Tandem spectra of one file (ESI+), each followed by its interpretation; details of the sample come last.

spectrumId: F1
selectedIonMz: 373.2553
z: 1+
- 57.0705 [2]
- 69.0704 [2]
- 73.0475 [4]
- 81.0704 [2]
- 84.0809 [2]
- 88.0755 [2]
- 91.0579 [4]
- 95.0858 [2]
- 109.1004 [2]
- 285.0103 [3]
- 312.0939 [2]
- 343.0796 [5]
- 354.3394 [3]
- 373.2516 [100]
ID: By mass alone: 95.0858 C7H11+, 88.0755 C4H10NO+, 84.0809 C5H10N+, 81.0704 C6H9+, 69.0704 C5H9+, 57.0705 C4H9+. No confident formula. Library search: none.

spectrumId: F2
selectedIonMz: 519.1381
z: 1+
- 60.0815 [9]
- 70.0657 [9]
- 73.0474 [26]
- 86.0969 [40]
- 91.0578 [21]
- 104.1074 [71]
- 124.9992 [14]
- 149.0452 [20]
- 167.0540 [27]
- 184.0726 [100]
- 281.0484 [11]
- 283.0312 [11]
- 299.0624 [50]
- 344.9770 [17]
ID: By mass alone: 149.0452 C5H9O5+, 104.1074 C5H14NO+, 86.0969 C5H12N+, 70.0657 C4H8N+, 60.0815 C3H10N+. No confident formula. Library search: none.

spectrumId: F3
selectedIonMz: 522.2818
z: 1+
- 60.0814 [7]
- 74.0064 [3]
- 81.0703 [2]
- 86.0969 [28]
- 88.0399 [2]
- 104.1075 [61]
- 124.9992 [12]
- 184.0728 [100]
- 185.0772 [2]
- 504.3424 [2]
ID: By mass alone: 104.1075 C5H14NO+, 86.0969 C5H12N+, 60.0814 C3H10N+. Candidate ion formulas, none certain: C27H44N3O3S2+ (score 0.12, explains 89%). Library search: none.

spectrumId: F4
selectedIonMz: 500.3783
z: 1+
- 57.0341 [9] <C3H5O+>
- 59.0496 [100] <C3H7O+>
- 69.0704 [6] <C5H9+>
- 81.0704 [6] <C6H9+>
- 83.0860 [11] <C6H11+>
- 84.0810 [8]
- 86.0971 [9]
- 89.0599 [18] <C4H9O2+>
- 91.0541 [5] <C7H7+>
- 117.0917 [17] <C6H13O2+>
- 120.0801 [6]
- 129.1020 [8]
- 133.0860 [8] <C6H13O3+>
- 184.0731 [6]
ID: [M+NH4]+ of C24H50O9, probably PPG (8), CC(O)COC(C)COC(C)COC(C)COC(C)COC(C)COC(C)COC(C)CO. Class: Organooxygen compounds. Confidence 0.82.
Ranked candidates for C24H50O9 [M+NH4]+: PPG (8), CC(O)COC(C)COC(C)COC(C)COC(C)COC(C)COC(C)COC(C)CO 82%; not listed 18%

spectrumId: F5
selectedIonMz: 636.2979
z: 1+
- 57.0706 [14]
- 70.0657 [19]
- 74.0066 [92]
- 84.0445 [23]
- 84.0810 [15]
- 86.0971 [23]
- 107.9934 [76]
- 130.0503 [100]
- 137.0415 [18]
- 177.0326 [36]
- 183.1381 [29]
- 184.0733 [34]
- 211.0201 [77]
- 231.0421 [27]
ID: By mass alone: 130.0503 C5H8NO3+, 86.0971 C5H12N+, 84.0810 C5H10N+, 84.0445 C4H6NO+, 70.0657 C4H8N+, 57.0706 C4H9+. No confident formula. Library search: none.

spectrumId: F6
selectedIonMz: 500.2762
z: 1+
- 57.0338 [9] <C3H5O+>
- 59.0496 [100] <C3H7O+>
- 67.0549 [6] <C5H7+>
- 69.0704 [6] <C5H9+>
- 79.0550 [5] <C6H7+>
- 81.0704 [7] <C6H9+>
- 84.0809 [6] <C5H10N+>
- 86.0971 [8] <C5H12N+>
- 89.0600 [10]
- 93.0700 [6] <C7H9+>
- 95.0858 [6] <C7H11+>
- 117.0917 [17] <C6H13O2+>
- 184.0737 [8]
- 240.2668 [7]
ID: Ion formula probably C28H34N7O2+. Confidence 0.60.

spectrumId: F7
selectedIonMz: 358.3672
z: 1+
- 55.0548 [10] <C4H7+>
- 57.0705 [11] <C4H9+>
- 69.0704 [12] <C5H9+>
- 70.0659 [11]
- 73.0476 [13]
- 81.0704 [14] <C6H9+>
- 83.0859 [10] <C6H11+>
- 87.0263 [10]
- 88.0764 [14]
- 91.0583 [14]
- 95.0861 [15] <C7H11+>
- 254.2851 [15] <C17H36N+ (C5H12O2 lost)>
- 312.2714 [14]
- 358.3688 [100] <C22H48NO2+ (precursor)>
ID: Ion formula probably C22H48NO2+. This spectrum alone may not be enough to confirm it. Confidence 0.68.

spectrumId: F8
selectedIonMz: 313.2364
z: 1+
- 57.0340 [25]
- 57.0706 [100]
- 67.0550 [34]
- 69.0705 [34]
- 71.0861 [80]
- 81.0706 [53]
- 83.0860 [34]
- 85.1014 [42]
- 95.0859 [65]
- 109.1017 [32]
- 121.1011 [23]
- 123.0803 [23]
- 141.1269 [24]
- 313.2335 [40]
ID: By mass alone: 109.1017 C8H13+, 95.0859 C7H11+, 85.1014 C6H13+, 83.0860 C6H11+, 81.0706 C6H9+, 71.0861 C5H11+, 69.0705 C5H9+, 67.0550 C5H7+, 57.0706 C4H9+, 57.0340 C3H5O+. No confident formula. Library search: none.

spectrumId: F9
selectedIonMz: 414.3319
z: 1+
- 57.0706 [4] <C4H9+>
- 73.0477 [6]
- 84.0810 [100] <C5H10N+>
- 91.0582 [9]
- 101.1077 [4]
- 119.0865 [4] <C9H11+>
- 129.1020 [52] <C6H13N2O+>
- 130.0854 [49]
- 147.1132 [34] <C6H15N2O2+>
- 186.1245 [5] <C8H16N3O2+>
- 204.1348 [13] <C8H18N3O3+>
- 211.2044 [4]
- 344.9766 [8]
- 414.3284 [12]
ID: Likely formula C22H43N3O4 ([M+H]+, ion C22H44N3O4+). Class: Carboxylic acids and derivatives. This scan alone may not settle the call. Confidence 0.90.
Ranked candidates for C22H43N3O4 [M+H]+: CCCCCCCCCCCCCC(=O)NCC(=O)NC(CCCCN)C(=O)O (in silico) 19%; not listed 81%

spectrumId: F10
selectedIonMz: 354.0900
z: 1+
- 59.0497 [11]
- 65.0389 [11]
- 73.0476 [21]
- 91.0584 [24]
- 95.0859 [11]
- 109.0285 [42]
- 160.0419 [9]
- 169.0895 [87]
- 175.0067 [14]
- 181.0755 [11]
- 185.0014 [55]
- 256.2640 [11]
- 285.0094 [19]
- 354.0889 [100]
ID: By mass alone: 109.0285 C6H5O2+, 95.0859 C7H11+, 65.0389 C5H5+, 59.0497 C3H7O+. No confident formula. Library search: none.

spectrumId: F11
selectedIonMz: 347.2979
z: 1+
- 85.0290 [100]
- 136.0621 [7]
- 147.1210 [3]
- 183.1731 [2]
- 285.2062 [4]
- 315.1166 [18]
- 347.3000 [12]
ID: By mass alone: 136.0621 C5H6N5+, 85.0290 C4H5O2+. No confident formula. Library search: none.

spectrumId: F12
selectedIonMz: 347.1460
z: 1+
- 85.0290 [100] <C4H5O2+>
- 136.0620 [5]
- 147.1207 [3]
- 183.1752 [2]
- 285.2064 [4]
- 315.1220 [16] <C16H20NaO5+ (CH4O lost)>
- 347.1458 [3] <C17H24NaO6+ (precursor)>
ID: Ion formula probably C17H24NaO6+. Confidence 0.51.

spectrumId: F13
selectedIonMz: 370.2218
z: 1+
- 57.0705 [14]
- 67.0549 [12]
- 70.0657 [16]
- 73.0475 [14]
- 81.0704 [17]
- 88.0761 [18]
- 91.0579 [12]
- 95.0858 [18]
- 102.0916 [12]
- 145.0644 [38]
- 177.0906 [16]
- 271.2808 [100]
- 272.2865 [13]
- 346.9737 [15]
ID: By mass alone: 102.0916 C5H12NO+, 95.0858 C7H11+, 88.0761 C4H10NO+, 81.0704 C6H9+, 70.0657 C4H8N+, 67.0549 C5H7+, 57.0705 C4H9+. No confident formula. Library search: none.

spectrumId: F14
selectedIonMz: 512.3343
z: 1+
- 60.0815 [8] <C3H10N+>
- 69.0704 [2]
- 83.0858 [2]
- 84.0811 [4]
- 86.0971 [28] <C5H12N+>
- 95.0858 [3]
- 104.1077 [73] <C5H14NO+>
- 105.1103 [2]
- 124.9994 [14] <C2H6O4P+>
- 129.1019 [4]
- 184.0731 [100] <C5H15NO4P+>
- 185.0773 [4]
- 494.3183 [3]
ID: A weak lead: LPC 16:0;O, C24H50NO8P, [M+H]+. Confidence 0.98.

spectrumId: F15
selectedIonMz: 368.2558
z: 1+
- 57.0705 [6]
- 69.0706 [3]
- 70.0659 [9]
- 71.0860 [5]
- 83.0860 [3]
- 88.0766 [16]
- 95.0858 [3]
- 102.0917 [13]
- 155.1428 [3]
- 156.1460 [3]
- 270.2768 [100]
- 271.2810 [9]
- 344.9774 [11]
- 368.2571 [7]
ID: Likely formula C17H38NO5P ([M+H]+, ion C17H39NO5P+).

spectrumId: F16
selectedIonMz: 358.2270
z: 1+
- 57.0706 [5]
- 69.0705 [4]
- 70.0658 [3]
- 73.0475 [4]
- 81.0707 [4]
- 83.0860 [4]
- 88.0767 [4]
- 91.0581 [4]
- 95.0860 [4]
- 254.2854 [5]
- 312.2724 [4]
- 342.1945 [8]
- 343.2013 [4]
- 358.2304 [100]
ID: By mass alone: 95.0860 C7H11+, 88.0767 C4H10NO+, 83.0860 C6H11+, 81.0707 C6H9+, 70.0658 C4H8N+, 69.0705 C5H9+, 57.0706 C4H9+. No confident formula. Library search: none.

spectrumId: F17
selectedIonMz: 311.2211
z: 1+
- 55.0550 [20] <C4H7+>
- 57.0703 [31] <C4H9+>
- 67.0546 [23] <C5H7+>
- 69.0342 [22] <C4H5O+>
- 69.0706 [25] <C5H9+>
- 71.0861 [18] <C5H11+>
- 81.0707 [21] <C6H9+>
- 83.0862 [19] <C6H11+>
- 85.1018 [21] <C6H13+>
- 91.0544 [18] <C7H7+>
- 95.0860 [25] <C7H11+>
- 109.1008 [18] <C8H13+>
- 119.0853 [27] <C9H11+ (C9H20O4 lost)>
- 147.0445 [100] <C9H7O2+ (C9H24O2 lost)>
ID: [M+H]+ of C18H30O4, probably Sterebin A, CC(=O)C=CC1C(C)(O)C(O)C(O)C2C(C)(C)CCCC21C. Confidence 0.76.
Ranked candidates for C18H30O4 [M+H]+: Sterebin A, CC(=O)C=CC1C(C)(O)C(O)C(O)C2C(C)(C)CCCC21C 76%; not listed 24%

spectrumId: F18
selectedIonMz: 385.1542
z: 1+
- 67.0549 [6] <C5H7+>
- 79.0550 [6] <C6H7+>
- 81.0704 [8] <C6H9+>
- 84.0809 [21] <C5H10N+>
- 93.0697 [9] <C7H9+>
- 95.0857 [8] <C7H11+>
- 130.0867 [9] <C6H12NO2+>
- 134.0603 [9] <C8H8NO+>
- 152.0699 [25]
- 234.0914 [100] <C16H12NO+ (C8H9NO2 lost)>
- 235.0945 [7]
- 322.3114 [7]
- 367.1416 [11]
- 385.1562 [9] <C24H21N2O3+ (precursor)>
ID: Likely formula C24H20N2O3 ([M+H]+, ion C24H21N2O3+). Confidence 0.81.
Ranked candidates for C24H20N2O3 [M+H]+: COC(=O)c1ccccc1NC(c1ccccc1)c1ccc2cccnc2c1O 38%; O=C(COc1ccccc1)NC(c1ccccc1)c1ccc2cccnc2c1O 3%; not listed 59%

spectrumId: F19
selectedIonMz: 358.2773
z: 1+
- 55.0549 [42] <C4H7+>
- 57.0705 [49] <C4H9+>
- 69.0704 [59] <C5H9+>
- 70.0659 [40] <C4H8N+>
- 81.0705 [56] <C6H9+>
- 83.0859 [54] <C6H11+>
- 87.0264 [50] <C4H7S+>
- 88.0764 [51] <C4H10NO+>
- 95.0860 [56] <C7H11+>
- 254.2853 [75] <C17H36N+ (C3H4O2S lost)>
- 312.2706 [51]
- 342.1944 [100]
- 343.2016 [51]
- 358.2742 [85]
ID: Likely formula C20H39NO2S ([M+H]+, ion C20H40NO2S+). Class: Carboxylic acids and derivatives. Confidence 0.87.
Ranked candidates for C20H39NO2S [M+H]+: CCCCCCCCCCCCCCCCC1NC(C(=O)O)CS1 (in silico) 23%; not listed 77%

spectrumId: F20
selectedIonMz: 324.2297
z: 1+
- 57.0705 [6] <C4H9+>
- 58.0660 [4] <C3H8N+>
- 69.0704 [3]
- 71.0493 [2]
- 71.0860 [4] <C5H11+>
- 81.0704 [2]
- 85.1015 [2]
- 95.0858 [4]
- 155.1432 [6] <C10H19O+ (C5H16NO3P lost)>
- 156.1460 [11]
- 226.2543 [100] <C15H32N+ (H3PO4 lost)>
- 227.2552 [7]
- 301.0609 [7]
ID: Ion formula probably C15H35NO4P+. Confidence 0.62.

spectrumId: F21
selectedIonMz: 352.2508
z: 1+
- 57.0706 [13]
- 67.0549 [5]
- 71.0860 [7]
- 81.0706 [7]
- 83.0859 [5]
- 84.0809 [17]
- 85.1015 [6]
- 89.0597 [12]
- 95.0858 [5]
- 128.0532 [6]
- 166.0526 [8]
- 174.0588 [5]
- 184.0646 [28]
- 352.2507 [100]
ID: Candidate ion formulas, none certain: C17H38NO4S+ (score 0.76, explains 84%). If C17H38NO4S+: main product ions: 184.0646 C5H14NO4S+, 174.0588 C7H12NO2S+, 128.0532 C6H10NS+, 95.0858 C7H11+, 85.1015 C6H13+, 84.0809 C5H10N+, 83.0859 C6H11+, 81.0706 C6H9+, 71.0860 C5H11+, 67.0549 C5H7+, 57.0706 C4H9+. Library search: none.

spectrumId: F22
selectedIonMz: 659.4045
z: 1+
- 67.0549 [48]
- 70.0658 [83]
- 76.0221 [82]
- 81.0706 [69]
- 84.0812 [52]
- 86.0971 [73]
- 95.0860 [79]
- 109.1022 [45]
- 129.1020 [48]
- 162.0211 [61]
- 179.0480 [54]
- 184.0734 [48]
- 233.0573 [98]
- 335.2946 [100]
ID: By mass alone: 95.0860 C7H11+, 86.0971 C5H12N+, 84.0812 C5H10N+, 81.0706 C6H9+, 70.0658 C4H8N+, 67.0549 C5H7+. No confident formula. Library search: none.

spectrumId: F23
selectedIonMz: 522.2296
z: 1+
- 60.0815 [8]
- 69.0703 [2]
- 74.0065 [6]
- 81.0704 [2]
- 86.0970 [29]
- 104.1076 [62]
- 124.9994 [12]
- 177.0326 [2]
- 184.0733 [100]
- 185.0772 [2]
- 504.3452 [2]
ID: By mass alone: 104.1076 C5H14NO+, 86.0970 C5H12N+, 60.0815 C3H10N+. No confident formula. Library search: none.

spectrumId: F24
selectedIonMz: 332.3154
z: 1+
- 57.0705 [7] <C4H9+>
- 70.0658 [8] <C4H8N+>
- 87.0449 [8] <C4H7O2+>
- 88.0757 [19] <C4H10NO+>
- 97.0653 [90] <C6H9O+>
- 98.9842 [16]
- 102.0918 [11] <C5H12NO+>
- 109.0652 [62] <C7H9O+>
- 256.2111 [5]
- 270.2770 [50]
- 274.2258 [7]
- 291.2260 [7]
- 292.2370 [100]
- 332.3160 [63] <C19H42NO3+ (precursor)>
ID: Likely formula C19H41NO3 ([M+H]+, ion C19H42NO3+). Class: Organonitrogen compounds. This scan alone may not settle the call. Confidence 0.85.
Ranked candidates for C19H41NO3 [M+H]+: CCCCCCCCCCCCCN(CCO)CCOCCO (in silico) 18%; not listed 82%

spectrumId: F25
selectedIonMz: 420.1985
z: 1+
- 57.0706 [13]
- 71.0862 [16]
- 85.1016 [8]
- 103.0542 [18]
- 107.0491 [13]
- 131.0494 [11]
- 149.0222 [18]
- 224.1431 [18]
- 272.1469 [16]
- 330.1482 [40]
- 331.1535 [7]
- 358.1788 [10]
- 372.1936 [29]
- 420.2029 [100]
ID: By mass alone: 103.0542 C8H7+, 85.1016 C6H13+, 71.0862 C5H11+, 57.0706 C4H9+. No confident formula. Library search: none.

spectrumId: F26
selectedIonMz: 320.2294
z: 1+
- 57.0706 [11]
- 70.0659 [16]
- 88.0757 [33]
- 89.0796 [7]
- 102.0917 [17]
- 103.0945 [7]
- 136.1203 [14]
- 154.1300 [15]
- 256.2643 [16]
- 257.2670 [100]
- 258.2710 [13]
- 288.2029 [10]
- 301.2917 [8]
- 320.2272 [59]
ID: By mass alone: 102.0917 C5H12NO+, 88.0757 C4H10NO+, 70.0659 C4H8N+, 57.0706 C4H9+. No confident formula. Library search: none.

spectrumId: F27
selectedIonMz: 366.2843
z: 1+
- 57.0705 [3]
- 69.0705 [3]
- 71.0494 [8] <C4H7O+>
- 81.0705 [4] <C6H9+>
- 83.0859 [2]
- 85.1016 [5] <C6H13+>
- 95.0860 [6] <C7H11+>
- 97.1011 [2]
- 113.0960 [4] <C7H13O+>
- 155.1432 [100] <C10H19O+>
- 156.1459 [5]
ID: Likely formula C18H36O6 ([M+NH4]+, ion C18H40NO6+). Confidence 0.90.

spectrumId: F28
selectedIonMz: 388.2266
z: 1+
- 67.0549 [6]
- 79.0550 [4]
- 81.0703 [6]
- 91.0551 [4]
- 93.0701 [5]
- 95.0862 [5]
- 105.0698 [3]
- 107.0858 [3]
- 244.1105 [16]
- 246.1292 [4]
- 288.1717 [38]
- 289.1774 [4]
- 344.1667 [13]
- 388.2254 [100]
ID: By mass alone: 107.0858 C8H11+, 105.0698 C8H9+, 95.0862 C7H11+, 93.0701 C7H9+, 91.0551 C7H7+, 81.0703 C6H9+, 79.0550 C6H7+, 67.0549 C5H7+. No confident formula. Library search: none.

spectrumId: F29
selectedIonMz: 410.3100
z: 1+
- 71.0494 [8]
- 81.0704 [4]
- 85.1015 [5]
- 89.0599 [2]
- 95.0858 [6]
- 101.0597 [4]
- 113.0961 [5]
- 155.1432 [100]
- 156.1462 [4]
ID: Candidate ion formulas, none certain: C20H44NO7+ (score 0.63, explains 91%). Top candidate: [M+NH4]+ of C20H40O7. If C20H44NO7+: assigned ions: 155.1432 C10H19O+, 113.0961 C7H13O+, 101.0597 C5H9O2+, 95.0858 C7H11+, 85.1015 C6H13+, 81.0704 C6H9+, 71.0494 C4H7O+. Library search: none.

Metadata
Study organism: Rattus norvegicus
MS platform: Thermo Q Exactive HF-X Orbitrap
Sample metadata: method: positive ion mode, reversed phase HSS T3; material: Rat H9C2 cell line; chromatography: Reversed phase; ACQUITY UPLC HSS T3 (100 x 2.1mm,1.8um)
Dataset: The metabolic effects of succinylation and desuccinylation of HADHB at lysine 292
